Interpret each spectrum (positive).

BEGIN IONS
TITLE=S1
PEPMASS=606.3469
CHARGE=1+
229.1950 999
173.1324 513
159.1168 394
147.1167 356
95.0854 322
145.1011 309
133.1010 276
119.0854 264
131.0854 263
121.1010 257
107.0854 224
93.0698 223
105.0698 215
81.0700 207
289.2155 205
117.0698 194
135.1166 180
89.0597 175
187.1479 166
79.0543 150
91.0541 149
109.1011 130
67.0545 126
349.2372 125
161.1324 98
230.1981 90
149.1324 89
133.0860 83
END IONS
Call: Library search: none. Formula candidates: C29H52NO12+ (100% of fragment height). Small ions: 173.1324 C13H17+, 161.1324 C12H17+, 159.1168 C12H15+, 149.1324 C11H17+, 147.1167 C11H15+, 145.1011 C11H13+, 135.1166 C10H15+, 131.0854 C10H11+, 121.1010 C9H13+, 119.0854 C9H11+, 117.0698 C9H9+, 109.1011 C8H13+, 107.0854 C8H11+, 105.0698 C8H9+, 95.0854 C7H11+, 93.0698 C7H9+, 91.0541 C7H7+, 89.0597 C4H9O2+, 81.0700 C6H9+, 79.0543 C6H7+, 67.0545 C5H7+. Commonly read as 89.0597 (polyethylene glycol unit), though other structures fit. RT 6.3 min.

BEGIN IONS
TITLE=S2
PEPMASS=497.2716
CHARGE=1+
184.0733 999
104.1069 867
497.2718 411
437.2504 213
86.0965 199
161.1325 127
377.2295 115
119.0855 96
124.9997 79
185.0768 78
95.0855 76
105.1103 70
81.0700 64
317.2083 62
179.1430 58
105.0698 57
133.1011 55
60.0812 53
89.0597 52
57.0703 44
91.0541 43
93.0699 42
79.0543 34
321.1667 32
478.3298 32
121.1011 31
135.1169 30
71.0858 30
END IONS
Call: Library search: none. Formula: undetermined. Mass differences fit C2H4O2 to 437.2504. Small ions: 161.1325 C12H17+, 119.0855 C9H11+, 105.0698 C8H9+, 104.1069 C5H14NO+, 95.0855 C7H11+, 89.0597 C4H9O2+, 86.0965 C5H12N+, 81.0700 C6H9+, 60.0812 C3H10N+. Commonly read as 104.1069 (choline), though other structures fit. RT 6.3 min.

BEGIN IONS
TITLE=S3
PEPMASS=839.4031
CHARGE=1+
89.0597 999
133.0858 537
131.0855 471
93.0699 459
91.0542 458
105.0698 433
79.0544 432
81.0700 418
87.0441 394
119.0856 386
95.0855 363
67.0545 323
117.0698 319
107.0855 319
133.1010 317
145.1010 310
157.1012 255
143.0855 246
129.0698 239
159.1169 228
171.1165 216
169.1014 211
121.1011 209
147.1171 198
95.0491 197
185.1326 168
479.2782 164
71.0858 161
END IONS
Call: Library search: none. Formula: undetermined. Small ions: 171.1165 C13H15+, 169.1014 C13H13+, 159.1169 C12H15+, 157.1012 C12H13+, 147.1171 C11H15+, 145.1010 C11H13+, 143.0855 C11H11+, 131.0855 C10H11+, 129.0698 C10H9+, 121.1011 C9H13+, 119.0856 C9H11+, 117.0698 C9H9+, 107.0855 C8H11+, 105.0698 C8H9+, 95.0855 C7H11+, 95.0491 C6H7O+, 93.0699 C7H9+, 91.0542 C7H7+, 89.0597 C4H9O2+, 87.0441 C4H7O2+, 81.0700 C6H9+, 79.0544 C6H7+, 71.0858 C5H11+, 67.0545 C5H7+. Commonly read as 91.0542 (benzyl or tropylium), 89.0597 (polyethylene glycol unit), though other structures fit. RT 6.3 min.

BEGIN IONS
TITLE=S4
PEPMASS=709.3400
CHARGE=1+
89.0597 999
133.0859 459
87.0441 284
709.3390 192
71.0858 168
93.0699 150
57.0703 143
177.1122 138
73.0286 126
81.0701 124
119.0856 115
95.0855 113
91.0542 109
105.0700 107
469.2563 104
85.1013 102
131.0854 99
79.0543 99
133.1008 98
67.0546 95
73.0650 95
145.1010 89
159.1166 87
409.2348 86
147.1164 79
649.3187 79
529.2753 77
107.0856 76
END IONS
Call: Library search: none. Formula candidates: C31H53N2O16+ (100% of fragment height); C36H53O14+ (100% of fragment height). Small ions: 159.1166 C12H15+, 147.1164 C11H15+, 145.1010 C11H13+, 131.0854 C10H11+, 119.0856 C9H11+, 107.0856 C8H11+, 105.0700 C8H9+, 95.0855 C7H11+, 93.0699 C7H9+, 91.0542 C7H7+, 89.0597 C4H9O2+, 87.0441 C4H7O2+, 85.1013 C6H13+, 81.0701 C6H9+, 79.0543 C6H7+, 73.0650 C4H9O+, 73.0286 C3H5O2+, 71.0858 C5H11+, 67.0546 C5H7+, 57.0703 C4H9+. Commonly read as 89.0597 (polyethylene glycol unit), though other structures fit. RT 6.3 min.

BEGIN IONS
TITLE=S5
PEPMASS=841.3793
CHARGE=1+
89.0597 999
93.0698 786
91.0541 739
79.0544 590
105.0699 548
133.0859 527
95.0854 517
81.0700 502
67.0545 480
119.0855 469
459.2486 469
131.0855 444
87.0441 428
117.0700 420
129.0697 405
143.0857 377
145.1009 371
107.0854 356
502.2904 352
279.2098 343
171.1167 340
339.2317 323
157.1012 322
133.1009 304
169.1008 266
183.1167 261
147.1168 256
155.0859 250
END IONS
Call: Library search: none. Formula: undetermined. Small ions: 171.1167 C13H15+, 169.1008 C13H13+, 157.1012 C12H13+, 155.0859 C12H11+, 147.1168 C11H15+, 145.1009 C11H13+, 143.0857 C11H11+, 131.0855 C10H11+, 129.0697 C10H9+, 119.0855 C9H11+, 117.0700 C9H9+, 107.0854 C8H11+, 105.0699 C8H9+, 95.0854 C7H11+, 93.0698 C7H9+, 91.0541 C7H7+, 89.0597 C4H9O2+, 87.0441 C4H7O2+, 81.0700 C6H9+, 79.0544 C6H7+, 67.0545 C5H7+. Commonly read as 91.0541 (benzyl or tropylium), 89.0597 (polyethylene glycol unit), though other structures fit. RT 6.3 min.

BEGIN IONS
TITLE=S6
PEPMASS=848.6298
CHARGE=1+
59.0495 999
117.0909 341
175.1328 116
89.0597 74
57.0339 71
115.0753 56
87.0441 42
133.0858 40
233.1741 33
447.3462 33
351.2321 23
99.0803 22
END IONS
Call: Likely CC(O)COC(C)COC(C)COC(C)COC(C)COC(C)COC(C)COC(C)COC(C)COC(C)COC(C)COC(C)COC(C)COC(C)CO (C42H86O15, [M+NH4]+). Likely class: Organooxygen compounds. RT 6.3 min.
Structure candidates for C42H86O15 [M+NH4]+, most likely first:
  CC(O)COC(C)COC(C)COC(C)COC(C)COC(C)COC(C)COC(C)COC(C)COC(C)COC(C)COC(C)COC(C)COC(C)CO, p=78%
  not listed, p=22%
Peak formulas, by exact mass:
  57.0339 C3H5O+
  59.0495 C3H7O+
  87.0441 C4H7O2+
  89.0597 C4H9O2+ from *COC(C)CO
  115.0753 C6H11O2+
  117.0909 C6H13O2+
  175.1328 C9H19O3+

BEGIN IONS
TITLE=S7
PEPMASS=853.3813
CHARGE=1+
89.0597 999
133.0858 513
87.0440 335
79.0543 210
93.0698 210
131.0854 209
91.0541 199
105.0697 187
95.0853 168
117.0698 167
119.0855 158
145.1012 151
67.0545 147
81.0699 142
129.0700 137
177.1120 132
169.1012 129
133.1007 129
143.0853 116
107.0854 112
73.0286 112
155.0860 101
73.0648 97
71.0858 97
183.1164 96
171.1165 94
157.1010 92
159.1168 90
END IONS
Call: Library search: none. Formula: undetermined. Small ions: 171.1165 C13H15+, 169.1012 C13H13+, 159.1168 C12H15+, 157.1010 C12H13+, 155.0860 C12H11+, 145.1012 C11H13+, 143.0853 C11H11+, 131.0854 C10H11+, 129.0700 C10H9+, 119.0855 C9H11+, 117.0698 C9H9+, 107.0854 C8H11+, 105.0697 C8H9+, 95.0853 C7H11+, 93.0698 C7H9+, 91.0541 C7H7+, 89.0597 C4H9O2+, 87.0440 C4H7O2+, 81.0699 C6H9+, 79.0543 C6H7+, 73.0648 C4H9O+, 73.0286 C3H5O2+, 71.0858 C5H11+, 67.0545 C5H7+. Commonly read as 91.0541 (benzyl or tropylium), 89.0597 (polyethylene glycol unit), though other structures fit. RT 6.3 min.

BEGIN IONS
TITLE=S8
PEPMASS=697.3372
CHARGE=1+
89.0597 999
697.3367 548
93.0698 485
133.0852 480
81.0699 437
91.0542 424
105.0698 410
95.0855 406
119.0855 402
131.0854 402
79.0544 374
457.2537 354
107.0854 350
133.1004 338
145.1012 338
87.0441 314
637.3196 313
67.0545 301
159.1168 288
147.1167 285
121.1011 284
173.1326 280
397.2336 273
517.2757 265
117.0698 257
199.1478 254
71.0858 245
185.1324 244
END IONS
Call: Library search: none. Formula candidates: C42H49O9+ (96% of fragment height); C30H53N2O16+ (100% of fragment height). Mass differences fit C6H12O6 to 517.2757. Small ions: 173.1326 C13H17+, 159.1168 C12H15+, 147.1167 C11H15+, 145.1012 C11H13+, 131.0854 C10H11+, 121.1011 C9H13+, 119.0855 C9H11+, 117.0698 C9H9+, 107.0854 C8H11+, 105.0698 C8H9+, 95.0855 C7H11+, 93.0698 C7H9+, 91.0542 C7H7+, 89.0597 C4H9O2+, 87.0441 C4H7O2+, 81.0699 C6H9+, 79.0544 C6H7+, 71.0858 C5H11+, 67.0545 C5H7+. Commonly read as 91.0542 (benzyl or tropylium), 89.0597 (polyethylene glycol unit), though other structures fit. RT 6.3 min.

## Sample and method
Organism or sample type: Homo sapiens
Acquired on: Q Exactive
Study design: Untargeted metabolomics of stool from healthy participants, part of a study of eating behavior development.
Sample: method: C18 RP-UHPLC, Q Exactive, positive mode; extract: ethanol-water (9:1); material: stool; clinical group: healthy
Dataset: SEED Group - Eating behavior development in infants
